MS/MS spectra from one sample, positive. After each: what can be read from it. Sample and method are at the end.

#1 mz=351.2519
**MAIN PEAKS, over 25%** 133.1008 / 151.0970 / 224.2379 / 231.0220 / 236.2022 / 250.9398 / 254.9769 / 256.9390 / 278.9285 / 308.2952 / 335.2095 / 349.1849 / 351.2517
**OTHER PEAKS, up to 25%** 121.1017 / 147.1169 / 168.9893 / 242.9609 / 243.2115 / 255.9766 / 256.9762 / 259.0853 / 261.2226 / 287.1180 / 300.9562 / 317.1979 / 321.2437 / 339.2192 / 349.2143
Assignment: Best ion formula, uncertain: C21H35O4+. Much of the strong signal is not assigned to this ion. tR 1171 s.

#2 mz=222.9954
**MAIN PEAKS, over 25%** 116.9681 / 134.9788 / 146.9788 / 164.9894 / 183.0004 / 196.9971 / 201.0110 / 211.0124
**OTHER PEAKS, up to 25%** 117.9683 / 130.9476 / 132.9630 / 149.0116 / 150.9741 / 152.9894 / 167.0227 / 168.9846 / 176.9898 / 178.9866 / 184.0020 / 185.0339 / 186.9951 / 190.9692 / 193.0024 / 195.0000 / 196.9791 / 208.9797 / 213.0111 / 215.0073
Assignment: Likely calcium adduct ion: CaC5H11O5S+. tR 1178 s.

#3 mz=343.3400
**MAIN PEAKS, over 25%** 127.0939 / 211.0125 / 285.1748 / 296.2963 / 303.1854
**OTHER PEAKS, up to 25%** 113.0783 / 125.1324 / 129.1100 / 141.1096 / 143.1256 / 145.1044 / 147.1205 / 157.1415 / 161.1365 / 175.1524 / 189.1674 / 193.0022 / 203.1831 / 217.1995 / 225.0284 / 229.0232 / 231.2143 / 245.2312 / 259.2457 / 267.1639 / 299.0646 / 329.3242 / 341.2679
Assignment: By mass alone: 125.1324 C9H17+. tR 1191 s.

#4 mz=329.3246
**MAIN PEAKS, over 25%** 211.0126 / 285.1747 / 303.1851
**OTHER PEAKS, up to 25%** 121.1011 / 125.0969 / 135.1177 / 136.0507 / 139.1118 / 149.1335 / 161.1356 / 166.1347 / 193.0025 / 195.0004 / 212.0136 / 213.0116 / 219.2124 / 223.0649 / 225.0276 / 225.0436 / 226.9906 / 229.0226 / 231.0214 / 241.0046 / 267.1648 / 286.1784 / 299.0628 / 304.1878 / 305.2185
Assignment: By mass alone: 121.1011 C9H13+. tR 1213 s.

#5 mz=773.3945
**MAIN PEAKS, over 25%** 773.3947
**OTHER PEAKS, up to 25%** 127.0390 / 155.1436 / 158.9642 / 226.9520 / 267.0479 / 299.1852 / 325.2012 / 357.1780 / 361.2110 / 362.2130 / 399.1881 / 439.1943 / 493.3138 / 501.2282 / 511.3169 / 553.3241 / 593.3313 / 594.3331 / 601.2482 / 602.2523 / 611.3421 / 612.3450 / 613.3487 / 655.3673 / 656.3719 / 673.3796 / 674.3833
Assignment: Mass differences fit C6H10O5 to 611.3421, C6H12O6 to 593.3313. By mass alone: 155.1436 C10H19O+. tR 1220 s.

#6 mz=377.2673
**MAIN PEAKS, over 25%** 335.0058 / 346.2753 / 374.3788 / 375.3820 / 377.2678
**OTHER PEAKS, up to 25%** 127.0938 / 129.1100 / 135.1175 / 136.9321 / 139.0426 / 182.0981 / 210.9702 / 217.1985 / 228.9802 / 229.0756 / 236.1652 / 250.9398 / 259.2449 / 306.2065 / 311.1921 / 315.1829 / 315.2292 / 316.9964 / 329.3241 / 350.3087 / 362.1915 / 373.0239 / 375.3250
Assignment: By mass alone: 135.1175 C10H15+. tR 1245 s.

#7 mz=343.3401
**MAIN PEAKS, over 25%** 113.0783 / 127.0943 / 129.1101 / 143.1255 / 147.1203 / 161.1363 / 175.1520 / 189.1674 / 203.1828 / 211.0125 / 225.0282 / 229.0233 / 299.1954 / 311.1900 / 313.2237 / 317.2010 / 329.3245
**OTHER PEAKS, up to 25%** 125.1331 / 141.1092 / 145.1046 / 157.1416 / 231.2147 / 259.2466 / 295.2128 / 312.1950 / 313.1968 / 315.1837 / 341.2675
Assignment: By mass alone: 125.1331 C9H17+. tR 1252 s.

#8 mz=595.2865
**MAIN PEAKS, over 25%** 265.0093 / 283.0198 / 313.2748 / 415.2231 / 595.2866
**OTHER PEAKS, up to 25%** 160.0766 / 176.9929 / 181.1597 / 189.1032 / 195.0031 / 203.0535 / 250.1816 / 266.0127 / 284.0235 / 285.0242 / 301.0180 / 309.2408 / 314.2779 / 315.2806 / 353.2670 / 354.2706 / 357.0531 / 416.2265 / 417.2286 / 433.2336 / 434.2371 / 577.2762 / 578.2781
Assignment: Likely the lipid LPI 16:0 (C25H49O12P, [M+Na]+). tR 1254 s.
Peak assignments: m/z 176.9929 C3H7NaO5P+; m/z 203.0535 C6H12NaO6+; m/z 265.0093 C6H11NaO8P+; m/z 283.0198 C6H13NaO9P+; m/z 313.2748 C19H37O3+; m/z 415.2231 C19H37NaO6P+ (C6H12O6 lost); m/z 433.2336 C19H39NaO7P+ (C6H10O5 lost); m/z 577.2762 C25H47NaO11P+ (H2O lost); m/z 595.2866 C25H49NaO12P+ precursor

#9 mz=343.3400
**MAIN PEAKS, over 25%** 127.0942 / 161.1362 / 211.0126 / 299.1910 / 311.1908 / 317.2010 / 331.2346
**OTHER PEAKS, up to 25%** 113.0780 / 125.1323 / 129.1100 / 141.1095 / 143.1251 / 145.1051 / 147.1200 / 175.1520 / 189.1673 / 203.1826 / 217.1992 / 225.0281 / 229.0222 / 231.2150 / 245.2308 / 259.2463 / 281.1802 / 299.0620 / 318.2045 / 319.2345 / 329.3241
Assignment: By mass alone: 125.1323 C9H17+. tR 1275 s.

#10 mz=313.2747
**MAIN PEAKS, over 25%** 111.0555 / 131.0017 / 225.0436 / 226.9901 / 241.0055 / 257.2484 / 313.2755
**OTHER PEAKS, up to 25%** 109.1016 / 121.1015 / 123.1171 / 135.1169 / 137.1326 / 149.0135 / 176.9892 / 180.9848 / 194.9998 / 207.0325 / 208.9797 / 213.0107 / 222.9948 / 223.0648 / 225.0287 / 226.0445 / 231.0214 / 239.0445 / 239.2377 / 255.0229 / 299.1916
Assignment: By mass alone: 137.1326 C10H17+, 123.1171 C9H15+, 111.0555 C5H7N2O+, 109.1016 C8H13+. tR 1322 s.

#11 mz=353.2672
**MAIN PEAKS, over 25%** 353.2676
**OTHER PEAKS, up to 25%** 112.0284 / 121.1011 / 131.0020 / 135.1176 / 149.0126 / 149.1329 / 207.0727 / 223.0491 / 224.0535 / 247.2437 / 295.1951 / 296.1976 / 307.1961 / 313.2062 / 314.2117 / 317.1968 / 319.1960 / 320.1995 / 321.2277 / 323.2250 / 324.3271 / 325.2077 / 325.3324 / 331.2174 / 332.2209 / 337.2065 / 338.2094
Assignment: By mass alone: 149.1329 C11H17+, 135.1176 C10H15+, 121.1011 C9H13+. tR 1324 s.

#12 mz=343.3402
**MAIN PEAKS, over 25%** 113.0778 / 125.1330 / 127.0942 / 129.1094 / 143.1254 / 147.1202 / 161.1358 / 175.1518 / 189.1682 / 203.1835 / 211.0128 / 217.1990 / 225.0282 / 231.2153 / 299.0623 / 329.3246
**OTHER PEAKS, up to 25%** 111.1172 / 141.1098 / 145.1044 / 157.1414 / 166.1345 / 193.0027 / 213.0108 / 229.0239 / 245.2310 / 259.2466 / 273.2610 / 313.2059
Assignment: By mass alone: 125.1330 C9H17+, 111.1172 C8H15+. tR 1333 s.

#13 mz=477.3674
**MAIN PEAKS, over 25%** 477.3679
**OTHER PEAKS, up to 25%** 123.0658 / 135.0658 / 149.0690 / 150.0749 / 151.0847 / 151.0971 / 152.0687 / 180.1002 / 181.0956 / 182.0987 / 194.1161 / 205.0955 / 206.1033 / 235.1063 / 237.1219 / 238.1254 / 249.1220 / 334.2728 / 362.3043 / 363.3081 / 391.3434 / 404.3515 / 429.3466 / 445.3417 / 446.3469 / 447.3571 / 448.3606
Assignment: Mass differences fit CH2O to 447.3571, CH4O to 445.3417. tR 1358 s.

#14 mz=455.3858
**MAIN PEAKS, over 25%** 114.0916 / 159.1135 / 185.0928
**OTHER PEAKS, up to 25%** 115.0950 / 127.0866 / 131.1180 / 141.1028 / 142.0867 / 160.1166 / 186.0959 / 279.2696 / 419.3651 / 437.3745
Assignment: Candidate ion formulas, none certain: C26H51N2O4+, score 0.81. The first would be C26H50N2O4 as [M+H]+. Under C26H51N2O4+: peaks explained: 185.0928 C8H13N2O3+, 159.1135 C7H15N2O2+, 141.1028 C7H13N2O+, 114.0916 C6H12NO+. tR 1368 s.

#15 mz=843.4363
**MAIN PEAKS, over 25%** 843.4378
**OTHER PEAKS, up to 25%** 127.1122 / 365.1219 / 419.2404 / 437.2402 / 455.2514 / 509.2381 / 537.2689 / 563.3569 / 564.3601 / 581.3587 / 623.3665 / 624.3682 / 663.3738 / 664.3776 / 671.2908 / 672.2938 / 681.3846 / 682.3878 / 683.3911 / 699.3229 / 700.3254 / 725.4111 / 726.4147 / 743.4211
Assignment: Mass differences fit C6H10O5 to 681.3846, C6H12O6 to 663.3738. tR 1377 s.

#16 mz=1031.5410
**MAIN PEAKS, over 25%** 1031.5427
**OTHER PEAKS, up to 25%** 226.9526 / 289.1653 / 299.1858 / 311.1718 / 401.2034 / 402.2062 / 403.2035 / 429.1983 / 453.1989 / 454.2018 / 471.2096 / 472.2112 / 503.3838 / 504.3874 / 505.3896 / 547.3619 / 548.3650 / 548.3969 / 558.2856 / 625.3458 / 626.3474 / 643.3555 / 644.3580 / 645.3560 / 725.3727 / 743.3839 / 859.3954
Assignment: Best ion formula, uncertain: C49H71N14O11+. tR 1393 s.
Structure candidates for C49H70N14O11 [M+H]+, most likely first: 0.47 Angiotensinamide, CC(C)C(NC(=O)C(CCCN=C(N)N)NC(=O)C(N)CC(N)=O)C(=O)NC(Cc1ccc(O)cc1)C(=O)NC(C(=O)NC(Cc1cnc[nH]1)C(=O)N1CCCC1C(=O)NC(Cc1ccccc1)C(=O)O)C(C)C; 0.53 other

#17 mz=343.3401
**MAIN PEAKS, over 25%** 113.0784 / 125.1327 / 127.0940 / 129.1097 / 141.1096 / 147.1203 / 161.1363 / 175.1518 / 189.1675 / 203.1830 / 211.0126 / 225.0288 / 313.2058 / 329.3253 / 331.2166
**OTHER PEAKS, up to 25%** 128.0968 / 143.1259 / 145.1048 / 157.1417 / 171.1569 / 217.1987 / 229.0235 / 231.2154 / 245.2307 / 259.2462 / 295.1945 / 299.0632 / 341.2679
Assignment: By mass alone: 125.1327 C9H17+. tR 1395 s.

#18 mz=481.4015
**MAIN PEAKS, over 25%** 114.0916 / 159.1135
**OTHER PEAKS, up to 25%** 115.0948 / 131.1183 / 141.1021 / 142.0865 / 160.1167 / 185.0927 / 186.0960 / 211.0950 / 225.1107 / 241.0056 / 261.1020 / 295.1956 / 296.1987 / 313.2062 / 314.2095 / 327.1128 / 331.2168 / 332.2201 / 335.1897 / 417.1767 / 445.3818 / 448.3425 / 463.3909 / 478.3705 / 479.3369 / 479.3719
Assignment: Candidate ion formulas, none certain: C28H53N2O4+, score 0.75. The first would be C28H52N2O4 as [M+H]+. Under C28H53N2O4+: main product ions: 185.0927 C8H13N2O3+, 159.1135 C7H15N2O2+, 141.1021 C7H13N2O+, 114.0916 C6H12NO+. tR 1402 s.

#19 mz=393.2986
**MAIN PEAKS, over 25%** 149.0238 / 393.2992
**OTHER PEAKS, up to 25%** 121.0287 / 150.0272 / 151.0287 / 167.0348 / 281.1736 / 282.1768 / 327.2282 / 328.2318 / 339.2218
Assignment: C22H42NaO4+; most likely C22H42O4 as [M+Na]+. No structure assigned. tR 1439 s.

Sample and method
Organism: Nocardia
Mass spectrometer: maXis
Preparation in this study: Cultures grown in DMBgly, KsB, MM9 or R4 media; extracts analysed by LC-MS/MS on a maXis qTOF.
Strain: IFM0406
Dataset: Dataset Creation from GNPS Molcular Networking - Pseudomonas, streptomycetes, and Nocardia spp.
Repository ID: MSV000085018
